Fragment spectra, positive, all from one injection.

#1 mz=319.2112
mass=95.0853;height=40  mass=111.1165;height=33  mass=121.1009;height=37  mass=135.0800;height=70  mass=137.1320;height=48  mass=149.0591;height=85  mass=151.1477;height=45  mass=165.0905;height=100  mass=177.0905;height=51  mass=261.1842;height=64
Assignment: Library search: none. Candidate ion formulas, none certain: C17H27N4O2+, score 0.22. By mass alone: 151.1477 C11H19+, 137.1320 C10H17+, 111.1165 C8H15+, 95.0853 C7H11+. Eluted at 897 s.

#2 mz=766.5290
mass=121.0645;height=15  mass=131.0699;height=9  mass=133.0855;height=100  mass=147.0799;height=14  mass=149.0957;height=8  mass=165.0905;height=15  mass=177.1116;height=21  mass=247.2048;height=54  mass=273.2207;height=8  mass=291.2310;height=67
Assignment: Tentatively CCCCCCCCCc1ccc(OCCOCCOCCOCCOCCOCCOCCOCCOCCOCCOCCOCCO)cc1 or a related isomer (C39H72O13, [M+NH4]+). Eluted at 924 s.
Fragment ions: 121.0645 C8H9O+ | 131.0699 C6H11O3+ | 133.0855 C6H13O3+ | 147.0799 C10H11O+ | 149.0957 C10H13O+ | 165.0905 C10H13O2+ | 177.1116 C8H17O4+ | 247.2048 C17H27O+ | 273.2207 C19H29O+ | 291.2310 C19H31O2+
Possible structures for C39H72O13 [M+NH4]+ (probability): CCCCCCCCCc1ccc(OCCOCCOCCOCCOCCOCCOCCOCCOCCOCCOCCOCCO)cc1 25% | CCC(C)CCC(CC)c1ccc(OCCOCCOCCOCCOCCOCCOCCOCCOCCOCCOCCOCCO)cc1 4% | CCCCCCC(C)(C)c1ccc(OCCOCCOCCOCCOCCOCCOCCOCCOCCOCCOCCOCCO)cc1 3% | other 68%

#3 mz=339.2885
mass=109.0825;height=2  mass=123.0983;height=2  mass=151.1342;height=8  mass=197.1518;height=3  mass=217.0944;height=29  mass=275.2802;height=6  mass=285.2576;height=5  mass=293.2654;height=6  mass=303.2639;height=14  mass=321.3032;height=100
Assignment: Composition C21H39O3+; not identified further. A better scan would help confirm this. Much of the strong signal is not assigned to this ion. Eluted at 910 s.

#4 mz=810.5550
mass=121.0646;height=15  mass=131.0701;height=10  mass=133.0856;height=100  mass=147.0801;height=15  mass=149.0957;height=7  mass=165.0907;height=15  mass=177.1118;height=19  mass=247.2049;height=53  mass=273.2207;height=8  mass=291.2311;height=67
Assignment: Tentatively CCCCCCCCCc1ccc(OCCOCCOCCOCCOCCOCCOCCOCCOCCOCCOCCOCCOCCO)cc1 or a related isomer (C41H76O14, [M+NH4]+). Eluted at 916 s.
Fragment ions: 121.0646 C8H9O+ | 131.0701 C6H11O3+ | 133.0856 C6H13O3+ | 147.0801 C10H11O+ | 149.0957 C10H13O+ | 165.0907 C10H13O2+ | 177.1118 C8H17O4+ | 247.2049 C17H27O+ | 273.2207 C19H29O+ | 291.2311 C19H31O2+
Possible structures for C41H76O14 [M+NH4]+ (probability): CCCCCCCCCc1ccc(OCCOCCOCCOCCOCCOCCOCCOCCOCCOCCOCCOCCOCCO)cc1 28% | CCC(C)CCC(CC)c1ccc(OCCOCCOCCOCCOCCOCCOCCOCCOCCOCCOCCOCCOCCO)cc1 6% | CCCCCCC(C)(C)c1ccc(OCCOCCOCCOCCOCCOCCOCCOCCOCCOCCOCCOCCOCCO)cc1 5% | CCCCCC(C)(CC)c1ccc(OCCOCCOCCOCCOCCOCCOCCOCCOCCOCCOCCOCCOCCO)cc1 4% | other 57%

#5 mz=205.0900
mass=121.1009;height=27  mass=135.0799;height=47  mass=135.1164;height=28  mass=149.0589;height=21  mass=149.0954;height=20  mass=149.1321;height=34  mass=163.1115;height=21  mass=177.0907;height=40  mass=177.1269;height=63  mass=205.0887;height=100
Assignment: Best ion formula, uncertain: C9H17O3S+. This spectrum alone may not be enough to confirm it. Eluted at 912 s.

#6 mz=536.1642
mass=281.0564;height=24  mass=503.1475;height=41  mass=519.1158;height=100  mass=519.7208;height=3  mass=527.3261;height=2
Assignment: Likely siloxane background ion. A better scan would help confirm this. Eluted at 919 s.

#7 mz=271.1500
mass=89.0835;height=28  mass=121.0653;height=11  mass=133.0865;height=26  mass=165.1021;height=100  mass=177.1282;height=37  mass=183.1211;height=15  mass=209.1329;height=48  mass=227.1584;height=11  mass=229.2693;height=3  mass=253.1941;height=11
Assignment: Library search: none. No confident formula. By mass alone: 133.0865 C6H13O3+, 121.0653 C8H9O+. Often a marker: 133.0865 (polyethylene glycol unit); isomers are possible. Eluted at 899 s.

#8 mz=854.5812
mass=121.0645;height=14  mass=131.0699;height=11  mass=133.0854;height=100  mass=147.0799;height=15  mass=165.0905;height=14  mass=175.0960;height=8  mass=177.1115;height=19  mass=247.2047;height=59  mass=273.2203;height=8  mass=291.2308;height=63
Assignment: Tentatively CCCCCCCCCc1ccc(OCCOCCOCCOCCOCCOCCOCCOCCOCCOCCOCCOCCOCCOCCO)cc1 or a related isomer (C43H80O15, [M+NH4]+). Class: Phenol ethers. Eluted at 900 s.
Fragment ions: 121.0645 C8H9O+ | 131.0699 C6H11O3+ | 133.0854 C6H13O3+ | 147.0799 C10H11O+ | 165.0905 C10H13O2+ | 175.0960 C8H15O4+ | 177.1115 C8H17O4+ | 247.2047 C17H27O+ | 273.2203 C19H29O+ | 291.2308 C19H31O2+
Possible structures for C43H80O15 [M+NH4]+ (probability): CCCCCCCCCc1ccc(OCCOCCOCCOCCOCCOCCOCCOCCOCCOCCOCCOCCOCCOCCO)cc1 15% | CCC(C)CCC(CC)c1ccc(OCCOCCOCCOCCOCCOCCOCCOCCOCCOCCOCCOCCOCCOCCO)cc1 4% | CCCCCCC(C)(C)c1ccc(OCCOCCOCCOCCOCCOCCOCCOCCOCCOCCOCCOCCOCCOCCO)cc1 3% | other 78%

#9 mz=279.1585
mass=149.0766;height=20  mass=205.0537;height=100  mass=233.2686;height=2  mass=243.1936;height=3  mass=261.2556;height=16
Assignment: Composition C16H23O4+; not identified further. A better scan would help confirm this. Much of the strong signal is not assigned to this ion. Eluted at 902 s.

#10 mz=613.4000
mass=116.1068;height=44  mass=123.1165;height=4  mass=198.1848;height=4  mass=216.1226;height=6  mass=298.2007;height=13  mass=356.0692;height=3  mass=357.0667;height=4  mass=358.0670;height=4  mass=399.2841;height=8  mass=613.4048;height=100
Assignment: Likely formula C32H56N2O9 ([M+H]+, ion C32H57N2O9+). Eluted at 914 s.
Fragment ions: 116.1068 C6H14NO+ | 123.1165 C9H15+ | 198.1848 C12H24NO+ | 216.1226 C10H18NO4+ | 298.2007 C16H28NO4+ | 399.2841 C21H39N2O5+ | 613.4048 C32H57N2O9+ (precursor)

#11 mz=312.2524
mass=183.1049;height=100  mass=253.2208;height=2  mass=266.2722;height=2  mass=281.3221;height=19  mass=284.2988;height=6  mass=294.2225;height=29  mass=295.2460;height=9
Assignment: Best ion formula, uncertain: C18H34NO3+. A better scan would help confirm this. Much of the strong signal is not assigned to this ion. Eluted at 914 s.

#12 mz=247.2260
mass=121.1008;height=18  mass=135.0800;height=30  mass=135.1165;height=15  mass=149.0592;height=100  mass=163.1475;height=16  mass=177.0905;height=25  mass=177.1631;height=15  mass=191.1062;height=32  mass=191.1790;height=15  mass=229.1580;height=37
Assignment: Best ion formula, uncertain: C14H31O3+. This spectrum alone may not be enough to confirm it. Eluted at 927 s.

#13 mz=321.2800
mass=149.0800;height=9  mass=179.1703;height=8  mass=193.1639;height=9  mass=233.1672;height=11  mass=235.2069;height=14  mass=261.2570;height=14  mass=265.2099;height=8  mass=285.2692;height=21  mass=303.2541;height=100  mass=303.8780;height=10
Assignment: Composition C21H37O2+; not identified further. A better scan would help confirm this. Much of the strong signal is not assigned to this ion. Eluted at 918 s.

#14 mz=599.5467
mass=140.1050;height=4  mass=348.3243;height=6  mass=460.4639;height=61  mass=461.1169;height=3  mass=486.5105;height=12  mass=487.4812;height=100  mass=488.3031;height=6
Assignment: Best ion formula, uncertain: C35H67N8+. A better scan would help confirm this. Eluted at 926 s.

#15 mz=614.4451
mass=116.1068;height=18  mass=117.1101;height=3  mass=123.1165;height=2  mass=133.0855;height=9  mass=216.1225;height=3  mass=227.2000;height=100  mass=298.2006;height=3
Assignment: Tentatively CCCCCCCCCCCC(=O)OCCOCCOCCOCCOCCOCCOCCOCCOCCO or a related isomer (C30H60O11, [M+NH4]+). Eluted at 906 s.
Fragment ions: 133.0855 C6H13O3+ | 227.2000 C14H27O2+
Possible structures for C30H60O11 [M+NH4]+ (probability): CCCCCCCCCCCC(=O)OCCOCCOCCOCCOCCOCCOCCOCCOCCO 57% | other 43%

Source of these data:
Source: Homo sapiens
Acquired on: LTQ Orbitrap Velos
This injection: method: lipidomics LC-MS/MS, HSST3 column, positive mode; treatment: icMERS-CoV infection; time: 48 h; material: primary lung fibroblasts
Title: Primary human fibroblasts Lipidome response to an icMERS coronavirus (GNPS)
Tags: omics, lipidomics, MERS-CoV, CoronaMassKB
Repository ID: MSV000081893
